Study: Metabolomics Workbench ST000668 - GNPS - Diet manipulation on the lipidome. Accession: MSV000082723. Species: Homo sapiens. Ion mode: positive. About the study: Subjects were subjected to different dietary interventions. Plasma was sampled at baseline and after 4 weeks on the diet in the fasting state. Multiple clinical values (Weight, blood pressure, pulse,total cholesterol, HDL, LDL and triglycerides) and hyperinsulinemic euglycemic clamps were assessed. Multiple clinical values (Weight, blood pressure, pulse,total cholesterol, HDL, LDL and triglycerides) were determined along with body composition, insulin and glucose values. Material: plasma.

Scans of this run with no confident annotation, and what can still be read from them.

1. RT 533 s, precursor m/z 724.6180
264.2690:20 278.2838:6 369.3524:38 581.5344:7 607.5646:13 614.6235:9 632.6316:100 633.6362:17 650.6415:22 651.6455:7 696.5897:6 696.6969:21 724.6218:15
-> Best ion formula, uncertain: C47H82NO4+. This scan alone may not settle the call.

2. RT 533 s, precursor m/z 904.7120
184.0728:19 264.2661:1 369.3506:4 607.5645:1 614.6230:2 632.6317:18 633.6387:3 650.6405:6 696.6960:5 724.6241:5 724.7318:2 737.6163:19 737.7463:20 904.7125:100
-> Best ion formula, uncertain: C54H99NO7P+. This scan alone may not settle the call. Confidence 0.71.
Peak assignments: 904.7125 = precursor | 737.6163 = C45H86O5P+ | 724.7318 = C50H94NO+ | 650.6405 = C42H84NO3+ | 632.6317 = C42H82NO2+ | 614.6230 = C42H80NO+ | 607.5645 = C39H75O4+ | 369.3506 = C27H45+ | 184.0728 = C5H15NO4P+

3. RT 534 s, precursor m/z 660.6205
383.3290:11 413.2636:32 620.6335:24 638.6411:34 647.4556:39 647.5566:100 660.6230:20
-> Best ion formula, uncertain: C41H83NNaO3+. This ion alone may not settle the call. Some main peaks are unassigned, so the spectrum may be mixed.

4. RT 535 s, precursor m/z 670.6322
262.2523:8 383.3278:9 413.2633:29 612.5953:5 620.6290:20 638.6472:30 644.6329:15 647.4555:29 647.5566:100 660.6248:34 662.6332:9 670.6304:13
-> Best ion formula, uncertain: C41H84NO5+. Some main peaks are unassigned, so the spectrum may be mixed.

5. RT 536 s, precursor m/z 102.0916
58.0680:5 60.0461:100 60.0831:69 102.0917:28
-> Best ion formula, uncertain: C5H12NO+.

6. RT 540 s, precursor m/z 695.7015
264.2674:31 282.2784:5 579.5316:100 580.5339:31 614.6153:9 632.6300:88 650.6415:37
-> Best ion formula, uncertain: C44H91N2O3+. Confidence 0.69.
Peak assignments: 650.6415 = C42H84NO3+ loss of C2H7N | 632.6300 = C42H82NO2+ loss of C2H9NO | 282.2784 = C18H36NO+ | 264.2674 = C18H34N+

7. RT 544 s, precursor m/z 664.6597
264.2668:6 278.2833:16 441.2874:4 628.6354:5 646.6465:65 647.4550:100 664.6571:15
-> Composition C43H86NO3+; not identified further. Some main peaks are unassigned, so the spectrum may be mixed.

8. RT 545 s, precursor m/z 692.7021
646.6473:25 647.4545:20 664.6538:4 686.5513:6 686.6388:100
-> Likely inorganic or metal-containing ion. Confidence 0.65.

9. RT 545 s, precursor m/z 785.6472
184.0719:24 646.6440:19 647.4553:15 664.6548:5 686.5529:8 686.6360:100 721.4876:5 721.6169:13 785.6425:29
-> Best ion formula, uncertain: C45H90N2O6P+. This scan alone may not settle the call. Confidence 0.50.
Peak assignments: 785.6425 = precursor | 721.6169 = C40H86N2O6P+ loss of C5H4

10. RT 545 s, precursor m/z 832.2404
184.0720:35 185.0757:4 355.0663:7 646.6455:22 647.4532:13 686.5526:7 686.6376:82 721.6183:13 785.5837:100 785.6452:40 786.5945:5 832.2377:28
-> Likely siloxane background ion. This scan alone may not settle the call. Confidence 0.93.

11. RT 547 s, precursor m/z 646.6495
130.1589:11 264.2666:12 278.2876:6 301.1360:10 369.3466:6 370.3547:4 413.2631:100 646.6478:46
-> Composition C43H84NO2+; not identified further. This scan alone may not settle the call. Some main peaks are unassigned, so the spectrum may be mixed.

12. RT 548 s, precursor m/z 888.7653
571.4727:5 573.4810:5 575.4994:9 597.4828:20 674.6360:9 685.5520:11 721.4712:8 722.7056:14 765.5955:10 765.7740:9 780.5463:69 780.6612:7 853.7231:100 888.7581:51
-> Composition C55H102NO7+; not identified further. This scan alone may not settle the call.

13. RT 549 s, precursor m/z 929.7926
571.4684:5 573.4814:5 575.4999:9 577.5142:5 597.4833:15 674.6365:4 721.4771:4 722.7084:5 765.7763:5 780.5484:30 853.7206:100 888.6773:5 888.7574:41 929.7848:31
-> Best ion formula, uncertain: C57H105N2O7+. This ion alone may not settle the call.

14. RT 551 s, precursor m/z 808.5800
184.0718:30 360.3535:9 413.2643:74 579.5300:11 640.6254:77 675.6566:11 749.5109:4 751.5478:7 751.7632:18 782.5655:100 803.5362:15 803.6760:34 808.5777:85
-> Probably PC 36:2, C44H84NO8P, as [M+Na]+. This ion alone may not settle the call. Confidence 0.79.
Peak assignments: 808.5777 = precursor | 749.5109 = C41H75NaO8P+ loss of C3H9N | 640.6254 = C40H82NO4+ | 579.5300 = C35H72NaO4+ | 184.0718 = C9H12O4+•

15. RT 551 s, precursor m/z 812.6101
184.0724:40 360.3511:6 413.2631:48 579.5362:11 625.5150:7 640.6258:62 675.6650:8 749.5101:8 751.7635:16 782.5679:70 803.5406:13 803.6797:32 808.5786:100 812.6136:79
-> Best ion formula, uncertain: C46H87NO8P+. This scan alone may not settle the call.

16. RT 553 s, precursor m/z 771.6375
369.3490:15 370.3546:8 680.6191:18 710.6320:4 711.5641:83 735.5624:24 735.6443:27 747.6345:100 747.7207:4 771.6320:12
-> Best ion formula, uncertain: C44H88N2O6P+. This scan alone may not settle the call.

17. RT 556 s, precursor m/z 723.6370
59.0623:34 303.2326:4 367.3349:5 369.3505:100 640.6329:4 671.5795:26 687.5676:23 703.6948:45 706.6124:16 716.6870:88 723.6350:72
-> Best ion formula, uncertain: C47H83N2O3+. This ion alone may not settle the call. Some main peaks are unassigned, so the spectrum may be mixed.

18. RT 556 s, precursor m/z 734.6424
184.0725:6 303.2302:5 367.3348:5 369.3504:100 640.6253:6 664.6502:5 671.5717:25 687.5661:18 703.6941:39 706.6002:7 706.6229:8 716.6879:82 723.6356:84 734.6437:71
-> Likely formula C49H80O3 ([M+NH4]+, ion C49H84NO3+). Some main peaks are unassigned, so the spectrum may be mixed.

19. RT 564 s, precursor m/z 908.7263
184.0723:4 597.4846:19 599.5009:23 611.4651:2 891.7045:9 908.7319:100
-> Likely formula C57H94O7 ([M+NH4]+, ion C57H98NO7+). Likely class: Glycerolipids. Confidence 0.95.
Peak assignments: 908.7319 = precursor | 891.7045 = C57H95O7+ loss of NH3 | 611.4651 = C39H63O5+ | 599.5009 = C39H67O4+ | 597.4846 = C39H65O4+ | 184.0723 = C9H12O4+•

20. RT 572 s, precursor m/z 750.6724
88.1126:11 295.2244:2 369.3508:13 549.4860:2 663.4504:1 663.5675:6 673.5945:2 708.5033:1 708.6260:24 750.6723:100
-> Losses from the precursor: C3H6 to 708.6260. By mass alone: 88.1126 C5H14N+.

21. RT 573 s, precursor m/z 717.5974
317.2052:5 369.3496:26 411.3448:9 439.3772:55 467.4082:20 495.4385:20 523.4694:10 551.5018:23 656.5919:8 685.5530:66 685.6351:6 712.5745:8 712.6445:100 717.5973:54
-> Best ion formula, uncertain: C43H82NaO6+.

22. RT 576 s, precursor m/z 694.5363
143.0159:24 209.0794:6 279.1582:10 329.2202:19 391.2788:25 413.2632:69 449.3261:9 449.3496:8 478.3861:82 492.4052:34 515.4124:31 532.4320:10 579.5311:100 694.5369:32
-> Composition C37H77NO8P+; not identified further. This scan alone may not settle the call.

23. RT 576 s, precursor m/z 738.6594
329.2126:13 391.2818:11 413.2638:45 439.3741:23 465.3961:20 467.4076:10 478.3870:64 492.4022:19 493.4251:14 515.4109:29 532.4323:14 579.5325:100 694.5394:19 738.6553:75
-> Likely formula C45H84O6 ([M+NH4]+, ion C45H88NO6+).

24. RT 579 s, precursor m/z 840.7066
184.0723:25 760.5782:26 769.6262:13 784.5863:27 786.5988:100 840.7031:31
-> Best ion formula, uncertain: C53H94NO6+. Some main peaks are unassigned, so the spectrum may be mixed.

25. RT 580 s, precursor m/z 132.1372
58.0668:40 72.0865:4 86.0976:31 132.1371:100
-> Best ion formula, uncertain: C7H18NO+. This scan alone may not settle the call.

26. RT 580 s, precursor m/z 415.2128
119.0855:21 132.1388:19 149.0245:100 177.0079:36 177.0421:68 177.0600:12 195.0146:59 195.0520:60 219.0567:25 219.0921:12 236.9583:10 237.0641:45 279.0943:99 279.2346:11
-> By mass alone: 132.1388 C7H18NO+, 119.0855 C9H11+.

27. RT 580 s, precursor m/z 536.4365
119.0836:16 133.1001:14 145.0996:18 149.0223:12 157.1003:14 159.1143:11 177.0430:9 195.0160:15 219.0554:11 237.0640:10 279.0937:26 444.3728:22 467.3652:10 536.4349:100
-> By mass alone: 157.1003 C12H13+, 133.1001 C10H13+.

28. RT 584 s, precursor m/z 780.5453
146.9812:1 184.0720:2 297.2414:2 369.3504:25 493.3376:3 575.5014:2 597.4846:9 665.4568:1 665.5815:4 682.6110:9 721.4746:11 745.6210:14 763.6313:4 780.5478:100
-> Tentatively the lipid PC 34:2 (C42H80NO8P, [M+Na]+). This ion alone may not settle the call. Confidence 0.70.
Peak assignments: 780.5478 = precursor | 721.4746 = C39H71NaO8P+ loss of C3H9N | 297.2414 = C18H33O3+ | 146.9812 = C2H5NaO4P+

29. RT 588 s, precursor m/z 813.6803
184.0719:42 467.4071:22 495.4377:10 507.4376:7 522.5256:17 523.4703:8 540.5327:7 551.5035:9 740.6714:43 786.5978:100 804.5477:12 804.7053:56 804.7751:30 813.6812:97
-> Best ion formula, uncertain: C47H94N2O6P+. This scan alone may not settle the call.
